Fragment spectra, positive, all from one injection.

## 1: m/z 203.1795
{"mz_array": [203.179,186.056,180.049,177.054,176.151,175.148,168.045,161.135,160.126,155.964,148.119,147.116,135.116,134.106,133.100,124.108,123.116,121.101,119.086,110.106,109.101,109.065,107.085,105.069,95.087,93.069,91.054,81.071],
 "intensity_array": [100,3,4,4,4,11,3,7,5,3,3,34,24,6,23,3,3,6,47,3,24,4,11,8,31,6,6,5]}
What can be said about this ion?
The ion is C15H23+. This scan alone may not settle the call. Confidence 0.97. Elutes at 7.8 min.
Peaks: 91.054 C7H7+ (C8H16 lost); 93.069 C7H9+ (C8H14 lost); 107.085 C8H11+ (C7H12 lost); 109.101 C8H13+ (C7H10 lost); 119.086 C9H11+ (C6H12 lost); 121.101 C9H13+ (C6H10 lost); 133.100 C10H13+ (C5H10 lost); 135.116 C10H15+ (C5H8 lost); 147.116 C11H15+ (C4H8 lost); 175.148 C13H19+ (C2H4 lost); 203.179 precursor

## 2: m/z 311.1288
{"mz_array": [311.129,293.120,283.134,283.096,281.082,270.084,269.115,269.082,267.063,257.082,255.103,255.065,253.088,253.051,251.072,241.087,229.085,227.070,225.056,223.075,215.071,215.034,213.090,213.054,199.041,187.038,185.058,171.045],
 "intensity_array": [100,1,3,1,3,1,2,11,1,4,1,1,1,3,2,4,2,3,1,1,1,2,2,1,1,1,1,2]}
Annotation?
Ion formula probably C19H19O4+. This scan alone may not settle the call. Elutes at 7.9 min.

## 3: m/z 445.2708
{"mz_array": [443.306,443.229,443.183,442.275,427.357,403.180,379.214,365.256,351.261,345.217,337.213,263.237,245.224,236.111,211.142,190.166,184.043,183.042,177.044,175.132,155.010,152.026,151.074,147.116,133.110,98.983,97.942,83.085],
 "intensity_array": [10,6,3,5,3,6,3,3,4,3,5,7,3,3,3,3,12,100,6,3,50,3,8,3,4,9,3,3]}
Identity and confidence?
Ion formula probably C23H42O6P+. This ion alone may not settle the call. Confidence 0.72. Elutes at 8.0 min.
Peaks: 155.010 C3H8O5P+; 183.042 C5H12O5P+; 263.237 C18H31O+ (C5H11O5P lost); 337.213 C16H34O5P+ (C7H8O lost)

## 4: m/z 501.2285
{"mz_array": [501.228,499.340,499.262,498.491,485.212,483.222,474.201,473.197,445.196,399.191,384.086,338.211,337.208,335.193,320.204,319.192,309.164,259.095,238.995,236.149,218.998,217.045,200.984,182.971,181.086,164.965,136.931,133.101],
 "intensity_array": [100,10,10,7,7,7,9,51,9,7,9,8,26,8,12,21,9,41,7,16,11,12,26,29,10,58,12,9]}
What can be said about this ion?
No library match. No formula scored well. Neutral losses: C2H4 to 473.197. Low-mass fragments fit 133.101 C10H13+. Elutes at 8.0 min.

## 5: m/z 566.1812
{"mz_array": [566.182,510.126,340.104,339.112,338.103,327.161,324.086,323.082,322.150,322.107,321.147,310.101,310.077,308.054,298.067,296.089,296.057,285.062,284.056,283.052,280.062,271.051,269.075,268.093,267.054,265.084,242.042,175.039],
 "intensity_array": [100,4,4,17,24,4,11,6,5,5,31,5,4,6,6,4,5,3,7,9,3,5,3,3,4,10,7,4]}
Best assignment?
C33H28NO8+; most likely C33H27NO8 as [M+H]+. No structure assigned. This scan alone may not settle the call. Confidence 0.90. Elutes at 8.0 min.
Peaks: 175.039 C10H7O3+; 242.042 C10H10O7+•; 268.093 C13H16O6+•; 284.056 C15H10NO5+; 296.089 C14H16O7+•; 298.067 C13H14O8+•; 308.054 C17H10NO5+; 321.147 C21H21O3+; 322.107 C19H16NO4+; 324.086 C18H14NO5+; 327.161 C23H21NO+•; 338.103 C19H16NO5+; 566.182 precursor

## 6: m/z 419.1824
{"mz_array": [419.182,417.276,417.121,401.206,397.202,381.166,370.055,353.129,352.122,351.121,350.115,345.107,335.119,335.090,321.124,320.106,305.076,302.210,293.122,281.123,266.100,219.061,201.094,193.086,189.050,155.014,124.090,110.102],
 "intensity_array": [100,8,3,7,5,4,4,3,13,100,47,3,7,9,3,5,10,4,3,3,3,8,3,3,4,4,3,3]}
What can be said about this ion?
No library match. Candidate ion formulas, none certain: C21H27N2O7+ 0.17. Elutes at 8.0 min.

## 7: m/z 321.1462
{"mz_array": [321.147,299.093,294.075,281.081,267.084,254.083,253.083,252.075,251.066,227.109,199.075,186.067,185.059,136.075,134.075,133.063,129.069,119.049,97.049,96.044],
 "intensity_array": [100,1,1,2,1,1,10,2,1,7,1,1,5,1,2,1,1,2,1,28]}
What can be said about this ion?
Ion formula probably C19H22NaO3+. This scan alone may not settle the call. Elutes at 8.0 min.

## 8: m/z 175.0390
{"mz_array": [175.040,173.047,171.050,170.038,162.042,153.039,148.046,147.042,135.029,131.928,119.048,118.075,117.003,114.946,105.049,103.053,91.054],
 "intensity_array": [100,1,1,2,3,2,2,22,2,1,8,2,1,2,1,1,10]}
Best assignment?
The ion is C10H7O3+. This scan alone may not settle the call. Elutes at 8.1 min.

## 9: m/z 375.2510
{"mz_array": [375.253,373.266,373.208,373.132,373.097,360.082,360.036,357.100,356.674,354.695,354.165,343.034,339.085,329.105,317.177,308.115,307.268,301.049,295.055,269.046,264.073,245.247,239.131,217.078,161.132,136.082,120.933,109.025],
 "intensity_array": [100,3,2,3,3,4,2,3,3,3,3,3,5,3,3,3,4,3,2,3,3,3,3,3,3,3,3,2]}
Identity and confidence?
The ion is C21H36NaO4+. This ion alone may not settle the call. Elutes at 8.1 min.

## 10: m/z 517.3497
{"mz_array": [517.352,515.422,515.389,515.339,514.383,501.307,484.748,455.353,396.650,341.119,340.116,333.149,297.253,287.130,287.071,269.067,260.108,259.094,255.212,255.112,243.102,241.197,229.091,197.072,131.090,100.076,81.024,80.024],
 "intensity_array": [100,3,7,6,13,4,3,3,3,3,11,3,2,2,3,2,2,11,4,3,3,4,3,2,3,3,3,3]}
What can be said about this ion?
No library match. No formula scored well. Low-mass fragments fit 100.076 C5H10NO+, 80.024 C3H2N3+. Elutes at 8.1 min.

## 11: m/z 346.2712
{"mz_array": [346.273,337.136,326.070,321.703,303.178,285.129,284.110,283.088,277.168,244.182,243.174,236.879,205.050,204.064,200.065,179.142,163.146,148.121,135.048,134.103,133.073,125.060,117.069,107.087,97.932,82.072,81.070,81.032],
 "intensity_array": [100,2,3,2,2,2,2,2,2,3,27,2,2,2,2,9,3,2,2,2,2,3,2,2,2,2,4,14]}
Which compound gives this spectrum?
The ion is C20H37NNaO2+. This ion alone may not settle the call. Elutes at 8.1 min.

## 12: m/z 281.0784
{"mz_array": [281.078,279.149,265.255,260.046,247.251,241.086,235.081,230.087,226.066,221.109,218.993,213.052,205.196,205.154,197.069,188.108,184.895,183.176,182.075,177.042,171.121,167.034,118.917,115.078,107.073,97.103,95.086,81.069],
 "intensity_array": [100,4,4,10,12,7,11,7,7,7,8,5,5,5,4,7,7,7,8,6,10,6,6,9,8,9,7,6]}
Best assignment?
Ion formula probably C15H14NaO4+. This scan alone may not settle the call. Elutes at 8.1 min.

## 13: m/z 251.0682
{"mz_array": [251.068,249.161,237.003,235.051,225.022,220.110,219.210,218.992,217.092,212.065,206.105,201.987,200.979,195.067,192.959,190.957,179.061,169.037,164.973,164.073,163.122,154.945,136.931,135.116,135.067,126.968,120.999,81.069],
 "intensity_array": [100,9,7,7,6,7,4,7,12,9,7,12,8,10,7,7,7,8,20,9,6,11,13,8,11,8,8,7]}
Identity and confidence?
The ion is C14H12NaO3+. This ion alone may not settle the call. Elutes at 8.2 min.

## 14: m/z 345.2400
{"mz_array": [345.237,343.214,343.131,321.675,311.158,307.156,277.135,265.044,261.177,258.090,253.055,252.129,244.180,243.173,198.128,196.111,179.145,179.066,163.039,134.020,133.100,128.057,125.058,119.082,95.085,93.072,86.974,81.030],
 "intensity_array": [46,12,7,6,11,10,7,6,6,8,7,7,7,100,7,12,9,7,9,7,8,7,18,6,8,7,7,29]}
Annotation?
Ion formula probably C20H34NaO3+. Confidence 0.60. Elutes at 8.2 min.
Peaks: 95.085 C7H11+; 243.173 C17H23O+ (C3H11NaO2 lost); 345.237 precursor

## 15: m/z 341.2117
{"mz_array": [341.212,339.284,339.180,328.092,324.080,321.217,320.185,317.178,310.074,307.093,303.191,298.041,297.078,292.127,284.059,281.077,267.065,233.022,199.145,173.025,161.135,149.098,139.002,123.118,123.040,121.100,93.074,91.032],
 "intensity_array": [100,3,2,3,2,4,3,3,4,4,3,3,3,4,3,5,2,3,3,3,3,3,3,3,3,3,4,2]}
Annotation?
Ion formula probably C22H29O3+. This scan alone may not settle the call. Elutes at 8.2 min.

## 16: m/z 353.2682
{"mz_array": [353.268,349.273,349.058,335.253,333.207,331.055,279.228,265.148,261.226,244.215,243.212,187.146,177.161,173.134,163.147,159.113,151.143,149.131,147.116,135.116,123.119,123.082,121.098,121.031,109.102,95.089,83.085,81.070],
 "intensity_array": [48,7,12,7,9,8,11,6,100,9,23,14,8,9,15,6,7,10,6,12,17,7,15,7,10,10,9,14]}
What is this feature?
The ion is C21H37O4+. Some main peaks are unassigned, so the spectrum may be mixed. Elutes at 8.2 min.

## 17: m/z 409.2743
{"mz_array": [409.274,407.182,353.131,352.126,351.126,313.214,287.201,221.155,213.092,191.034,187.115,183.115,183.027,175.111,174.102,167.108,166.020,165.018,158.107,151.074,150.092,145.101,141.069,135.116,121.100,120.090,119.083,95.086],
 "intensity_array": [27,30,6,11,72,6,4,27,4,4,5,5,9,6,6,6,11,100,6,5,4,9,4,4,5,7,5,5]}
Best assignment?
Ion formula probably C27H37O3+. This scan alone may not settle the call. Some main peaks are unassigned, so the spectrum may be mixed. Elutes at 8.2 min.

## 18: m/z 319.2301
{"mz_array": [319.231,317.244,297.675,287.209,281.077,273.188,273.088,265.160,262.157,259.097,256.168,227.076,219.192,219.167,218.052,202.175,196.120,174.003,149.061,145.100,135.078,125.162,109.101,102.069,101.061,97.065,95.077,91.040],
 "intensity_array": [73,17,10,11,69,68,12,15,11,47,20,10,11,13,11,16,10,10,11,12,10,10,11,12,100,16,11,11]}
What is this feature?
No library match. No formula scored well. Neutral losses: C2H6O to 273.188. Low-mass fragments fit 109.101 C8H13+, 97.065 C6H9O+. Elutes at 8.2 min.

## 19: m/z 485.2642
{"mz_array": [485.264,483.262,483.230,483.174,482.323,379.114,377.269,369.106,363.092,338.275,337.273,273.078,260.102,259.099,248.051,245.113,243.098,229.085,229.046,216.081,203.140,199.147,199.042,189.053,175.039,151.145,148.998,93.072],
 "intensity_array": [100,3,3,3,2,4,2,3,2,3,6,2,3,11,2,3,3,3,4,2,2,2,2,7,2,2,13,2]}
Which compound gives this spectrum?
Ion formula probably C23H43NaO7P+. This scan alone may not settle the call. Elutes at 8.2 min.

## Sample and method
Organism or sample type: Citrus sinensis
Instrument: maXis 4G
Preparation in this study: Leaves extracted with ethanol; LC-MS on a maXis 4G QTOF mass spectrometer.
Material: leaf
Extract: ethanol
Method: maXis 4G LC-MS
Study: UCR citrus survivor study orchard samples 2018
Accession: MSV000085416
